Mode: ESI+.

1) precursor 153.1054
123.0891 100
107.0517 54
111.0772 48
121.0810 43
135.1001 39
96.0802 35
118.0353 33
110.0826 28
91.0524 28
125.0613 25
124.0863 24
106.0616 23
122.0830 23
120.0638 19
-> No formula scored well. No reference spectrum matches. RT = 311 s

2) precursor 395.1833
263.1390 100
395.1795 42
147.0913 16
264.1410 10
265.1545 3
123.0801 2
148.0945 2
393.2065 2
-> Neutral losses: C5H8O4 to 263.1390. Ranked ion formulas (unconfirmed): C19H27N2O7+ 0.25. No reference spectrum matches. RT = 314 s

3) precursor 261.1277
107.0466 100 C2H7N2O3+
91.0482 25
136.0742 9 C8H10NO+
108.0484 9
120.0774 7
103.0498 5 C3H7N2O2+
130.0647 5 C9H8N+
113.0734 4
98.0515 4
119.0443 4 C3H7N2O3+
97.0544 4
101.0670 3
123.0720 3
197.1319 3
-> [M+H]+ of C14H16N2O3; probably cyclo(tyrosyl-prolyl), O=C1NC(Cc2ccc(O)cc2)C(=O)N2CCCC12 or a near isomer. Estimated probability 0.74. RT = 320 s.
Ranked candidates for C14H16N2O3 [M+H]+: 74% cyclo(tyrosyl-prolyl), O=C1NC(Cc2ccc(O)cc2)C(=O)N2CCCC12; 4% O=C1NC2CCCN(C2=O)C1Cc1ccc(O)cc1; 22% other

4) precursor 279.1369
147.0915 100 C9H11N2+ (piece *n1cnc2cc(C)c(C)cc21)
132.0660 17 C5H10NO3+
148.0949 10
131.0574 6
120.0783 6
-> Likely alpha-ribazole, Cc1cc2ncn(C3OC(CO)C(O)C3O)c2cc1C (C14H18N2O4, [M+H]+). Estimated probability 0.81. RT = 335 s.
Ranked candidates for C14H18N2O4 [M+H]+: 81% alpha-ribazole, Cc1cc2ncn(C3OC(CO)C(O)C3O)c2cc1C; 19% other

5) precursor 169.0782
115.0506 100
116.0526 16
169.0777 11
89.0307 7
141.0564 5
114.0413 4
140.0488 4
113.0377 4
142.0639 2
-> Composition C11H9N2+; not identified further. A better scan would help confirm this. Some main peaks are unassigned, so the spectrum may be mixed. RT = 390 s

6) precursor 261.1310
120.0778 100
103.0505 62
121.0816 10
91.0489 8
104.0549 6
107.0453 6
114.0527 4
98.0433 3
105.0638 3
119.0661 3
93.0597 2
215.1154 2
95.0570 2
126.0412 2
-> No formula scored well. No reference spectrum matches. RT = 408 s

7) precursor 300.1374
283.1083 100 C16H15N2O3+
282.1222 28 C16H16N3O2+
284.1128 16
130.0636 8 C9H8N+
128.0443 3
140.0463 2
265.0933 2
167.0639 2
-> Likely formula C16H17N3O3 ([M+H]+, ion C16H18N3O3+). A better scan would help confirm this. Estimated probability 0.81. RT = 429 s.
Ranked candidates for C16H17N3O3 [M+H]+: 39% O=C1C2CC3(O)c4ccccc4NC3N2C(=O)C2CCCN12; 61% other

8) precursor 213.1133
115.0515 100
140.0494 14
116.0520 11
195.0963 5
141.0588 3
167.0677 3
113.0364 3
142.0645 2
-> Ion formula probably C11H17O4+. This spectrum alone may not be enough to confirm it. Some main peaks are unassigned, so the spectrum may be mixed. RT = 437 s

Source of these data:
The study covers: Salinispora, Pseudomonas stutzeri, Pseudomonas plecoglossicida, Bacillus velezensis
Mass spectrometer: micrOTOF-Q II
Preparation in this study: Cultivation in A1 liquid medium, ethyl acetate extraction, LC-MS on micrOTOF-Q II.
Study design: Marine bacterial isolates were grown in A1 liquid medium and extracted with ethyl acetate for molecular networking. The runs cover different isolates plus a medium control.
Medium: A1 liquid medium
Extract: ethyl acetate
Material: culture extract
Study: Dataset Creation from GNPS Molcular Networking - LOTE03
